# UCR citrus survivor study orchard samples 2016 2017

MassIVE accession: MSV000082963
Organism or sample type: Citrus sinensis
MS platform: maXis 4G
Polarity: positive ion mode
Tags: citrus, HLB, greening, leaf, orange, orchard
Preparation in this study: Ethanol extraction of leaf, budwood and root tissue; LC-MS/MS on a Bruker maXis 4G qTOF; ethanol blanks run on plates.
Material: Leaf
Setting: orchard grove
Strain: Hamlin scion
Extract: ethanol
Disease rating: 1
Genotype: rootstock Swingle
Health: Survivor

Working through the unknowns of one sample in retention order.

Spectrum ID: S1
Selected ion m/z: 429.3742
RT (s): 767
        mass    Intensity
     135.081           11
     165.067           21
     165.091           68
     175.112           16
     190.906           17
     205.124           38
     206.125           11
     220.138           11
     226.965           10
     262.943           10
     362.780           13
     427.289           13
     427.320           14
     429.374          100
The ion is C29H49O2+. This scan alone may not settle the call.

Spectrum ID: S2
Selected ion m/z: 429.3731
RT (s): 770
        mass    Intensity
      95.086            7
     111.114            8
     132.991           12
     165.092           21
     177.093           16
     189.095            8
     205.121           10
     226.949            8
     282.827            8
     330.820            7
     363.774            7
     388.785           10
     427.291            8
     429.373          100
Tentative composition C29H49O2+.

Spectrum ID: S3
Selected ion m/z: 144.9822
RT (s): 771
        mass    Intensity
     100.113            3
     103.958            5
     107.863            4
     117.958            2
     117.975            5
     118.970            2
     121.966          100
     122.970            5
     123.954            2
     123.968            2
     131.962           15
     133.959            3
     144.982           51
Likely inorganic or metal-containing ion. Confidence 0.80.

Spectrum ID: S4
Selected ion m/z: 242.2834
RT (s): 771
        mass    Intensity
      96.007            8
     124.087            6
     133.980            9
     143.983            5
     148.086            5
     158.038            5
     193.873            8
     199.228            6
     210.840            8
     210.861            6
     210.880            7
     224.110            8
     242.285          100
Tentative composition C16H36N+. This scan alone may not settle the call.

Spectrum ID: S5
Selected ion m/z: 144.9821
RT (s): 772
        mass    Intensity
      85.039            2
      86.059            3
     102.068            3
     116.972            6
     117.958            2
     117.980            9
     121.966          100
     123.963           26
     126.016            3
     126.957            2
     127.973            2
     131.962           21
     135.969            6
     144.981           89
Likely inorganic or metal-containing ion. Confidence 0.80.

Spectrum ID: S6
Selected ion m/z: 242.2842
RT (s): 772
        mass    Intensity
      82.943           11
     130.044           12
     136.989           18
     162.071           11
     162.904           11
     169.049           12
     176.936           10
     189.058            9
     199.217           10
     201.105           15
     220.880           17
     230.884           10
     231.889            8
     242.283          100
Tentative composition C16H36N+.

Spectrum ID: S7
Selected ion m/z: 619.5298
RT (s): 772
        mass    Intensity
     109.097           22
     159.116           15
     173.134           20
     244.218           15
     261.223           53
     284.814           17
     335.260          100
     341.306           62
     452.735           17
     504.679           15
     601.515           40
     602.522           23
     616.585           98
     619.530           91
Tentative composition C39H71O5+.
Peak formulas, by exact mass: m/z 159.116 C12H15+; m/z 173.134 C13H17+; m/z 261.223 C18H29O+; m/z 335.260 C21H35O3+; m/z 341.306 C21H41O3+; m/z 601.515 C39H69O4+; m/z 619.530 precursor

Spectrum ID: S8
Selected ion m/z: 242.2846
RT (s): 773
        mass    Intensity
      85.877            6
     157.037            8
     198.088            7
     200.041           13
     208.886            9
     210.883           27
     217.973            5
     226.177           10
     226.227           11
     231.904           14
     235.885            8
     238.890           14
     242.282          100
Tentative composition C16H36N+.

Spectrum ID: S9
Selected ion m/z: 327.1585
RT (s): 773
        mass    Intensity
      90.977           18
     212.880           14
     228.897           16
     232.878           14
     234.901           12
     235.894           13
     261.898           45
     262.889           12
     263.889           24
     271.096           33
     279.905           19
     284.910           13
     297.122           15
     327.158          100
Tentative composition C20H23O4+. This scan alone may not settle the call. Much of the strong signal is not assigned to this ion.

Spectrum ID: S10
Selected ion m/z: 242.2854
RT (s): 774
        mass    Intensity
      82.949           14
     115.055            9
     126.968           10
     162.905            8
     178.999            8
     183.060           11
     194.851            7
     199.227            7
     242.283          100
Tentative composition C16H36N+. This scan alone may not settle the call.

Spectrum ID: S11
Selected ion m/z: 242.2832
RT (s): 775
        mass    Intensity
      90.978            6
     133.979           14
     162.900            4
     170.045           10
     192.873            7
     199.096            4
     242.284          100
Tentative composition C16H36N+.

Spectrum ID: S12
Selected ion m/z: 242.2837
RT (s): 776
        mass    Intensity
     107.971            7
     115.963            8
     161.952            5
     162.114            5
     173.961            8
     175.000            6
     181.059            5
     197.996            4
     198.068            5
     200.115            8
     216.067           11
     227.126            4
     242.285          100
Tentative composition C16H36N+.

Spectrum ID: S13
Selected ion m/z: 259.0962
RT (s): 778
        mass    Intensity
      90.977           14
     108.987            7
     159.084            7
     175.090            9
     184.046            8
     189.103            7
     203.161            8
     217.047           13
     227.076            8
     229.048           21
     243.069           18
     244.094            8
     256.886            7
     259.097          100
Likely formula C15H14O4 ([M+H]+, ion C15H15O4+).

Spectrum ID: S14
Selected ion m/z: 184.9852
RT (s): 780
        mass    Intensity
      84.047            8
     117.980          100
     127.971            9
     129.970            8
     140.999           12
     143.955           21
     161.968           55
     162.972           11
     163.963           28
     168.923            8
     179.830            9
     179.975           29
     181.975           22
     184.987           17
Likely inorganic or metal-containing ion. Confidence 0.80.

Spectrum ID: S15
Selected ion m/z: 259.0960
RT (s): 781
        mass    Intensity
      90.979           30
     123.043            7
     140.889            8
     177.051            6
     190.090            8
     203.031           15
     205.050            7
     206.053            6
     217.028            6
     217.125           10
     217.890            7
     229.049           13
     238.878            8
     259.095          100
Tentative composition C15H15O4+.

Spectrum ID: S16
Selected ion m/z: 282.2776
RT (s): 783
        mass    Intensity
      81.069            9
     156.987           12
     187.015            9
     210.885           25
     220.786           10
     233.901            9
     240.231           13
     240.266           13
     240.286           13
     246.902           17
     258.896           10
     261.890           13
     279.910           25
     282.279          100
Tentative composition C18H36NO+. This scan alone may not settle the call.

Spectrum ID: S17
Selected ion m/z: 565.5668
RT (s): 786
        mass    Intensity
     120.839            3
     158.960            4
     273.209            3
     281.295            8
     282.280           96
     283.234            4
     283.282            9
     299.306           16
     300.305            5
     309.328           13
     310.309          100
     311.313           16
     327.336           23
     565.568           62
[M+H]+ of C36H72N2O2; probably N-[2-(hexadecanoylamino)ethyl]octadecanamide, CCCCCCCCCCCCCCCCCC(=O)NCCNC(=O)CCCCCCCCCCCCCCC or a near isomer. Confidence 0.72.
Peak formulas, by exact mass: m/z 281.295 C18H37N2+; m/z 282.280 C18H36NO+; m/z 299.306 C18H39N2O+; m/z 309.328 C20H41N2+; m/z 310.309 C20H40NO+; m/z 327.336 C20H43N2O+; m/z 565.568 precursor
Structure candidates for C36H72N2O2 [M+H]+, most likely first: 72% N-[2-(hexadecanoylamino)ethyl]octadecanamide, CCCCCCCCCCCCCCCCCC(=O)NCCNC(=O)CCCCCCCCCCCCCCC; 28% none of these

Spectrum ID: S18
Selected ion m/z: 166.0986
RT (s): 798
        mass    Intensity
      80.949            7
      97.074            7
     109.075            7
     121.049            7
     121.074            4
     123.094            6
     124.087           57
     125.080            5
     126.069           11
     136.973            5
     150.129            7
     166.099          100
Tentative composition C8H12N3O+. This scan alone may not settle the call. Confidence 0.75.
Peak formulas, by exact mass: m/z 109.075 C6H9N2+; m/z 121.074 C7H9N2+; m/z 124.087 C6H10N3+; m/z 166.099 precursor
Structure candidates for C8H11N3O [M+H]+, most likely first: 6% N-(2,5-dimethylpyrimidin-4-yl)acetamide, CC(=O)Nc1nc(C)ncc1C (in silico); 3% CC(=O)Nc1cnc(C)nc1C (in silico); 3% CC(=O)Nc1nc(C)cnc1C (in silico); 88% none of these

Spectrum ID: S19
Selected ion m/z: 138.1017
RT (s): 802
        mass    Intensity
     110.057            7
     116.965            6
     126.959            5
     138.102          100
The ion is C7H12N3+. This scan alone may not settle the call.

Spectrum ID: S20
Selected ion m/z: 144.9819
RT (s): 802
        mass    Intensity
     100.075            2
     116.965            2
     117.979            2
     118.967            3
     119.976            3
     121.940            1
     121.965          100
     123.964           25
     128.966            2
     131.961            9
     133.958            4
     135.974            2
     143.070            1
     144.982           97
Likely inorganic or metal-containing ion. Confidence 0.80.

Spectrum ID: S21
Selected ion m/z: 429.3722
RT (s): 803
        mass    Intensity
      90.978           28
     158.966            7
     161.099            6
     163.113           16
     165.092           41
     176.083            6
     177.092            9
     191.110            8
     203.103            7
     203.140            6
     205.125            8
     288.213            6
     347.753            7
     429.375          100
Tentative composition C29H49O2+.

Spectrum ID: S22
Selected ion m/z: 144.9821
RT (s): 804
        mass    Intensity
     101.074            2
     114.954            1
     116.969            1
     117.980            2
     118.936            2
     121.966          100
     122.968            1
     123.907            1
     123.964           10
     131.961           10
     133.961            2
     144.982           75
Likely inorganic or metal-containing ion. Confidence 0.80.

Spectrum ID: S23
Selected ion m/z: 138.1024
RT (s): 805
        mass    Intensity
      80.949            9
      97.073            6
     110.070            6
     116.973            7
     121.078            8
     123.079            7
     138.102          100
Tentative composition C7H12N3+.

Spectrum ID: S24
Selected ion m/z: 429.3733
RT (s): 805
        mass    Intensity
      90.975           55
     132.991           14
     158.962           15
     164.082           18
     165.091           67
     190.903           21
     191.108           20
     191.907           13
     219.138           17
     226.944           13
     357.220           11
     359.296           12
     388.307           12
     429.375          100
Tentative composition C29H49O2+.

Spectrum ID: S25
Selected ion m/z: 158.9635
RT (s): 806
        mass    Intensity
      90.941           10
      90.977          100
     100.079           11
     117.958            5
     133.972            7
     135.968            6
Likely inorganic or metal-containing ion. Confidence 0.80.

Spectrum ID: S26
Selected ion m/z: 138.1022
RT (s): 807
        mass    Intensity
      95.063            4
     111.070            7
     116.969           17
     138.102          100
Tentative composition C7H12N3+.

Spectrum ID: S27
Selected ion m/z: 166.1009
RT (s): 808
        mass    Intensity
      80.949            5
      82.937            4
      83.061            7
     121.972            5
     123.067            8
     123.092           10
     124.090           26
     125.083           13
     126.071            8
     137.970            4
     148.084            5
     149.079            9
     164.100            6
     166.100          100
Mass differences fit C2H2O to 124.090. No confident formula. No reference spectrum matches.

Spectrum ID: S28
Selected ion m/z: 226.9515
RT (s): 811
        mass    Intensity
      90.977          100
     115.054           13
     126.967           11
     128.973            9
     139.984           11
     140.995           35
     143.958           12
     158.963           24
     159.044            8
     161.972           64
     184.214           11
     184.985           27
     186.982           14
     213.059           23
Likely inorganic or metal-containing ion. Confidence 0.80.

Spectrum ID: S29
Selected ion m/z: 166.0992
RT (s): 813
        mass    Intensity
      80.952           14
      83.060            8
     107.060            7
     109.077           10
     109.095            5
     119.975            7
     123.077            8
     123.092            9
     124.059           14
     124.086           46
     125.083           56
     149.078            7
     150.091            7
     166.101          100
Mass differences fit HNCO to 123.092. By mass alone: 123.092 C7H11N2+. No confident formula. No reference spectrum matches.
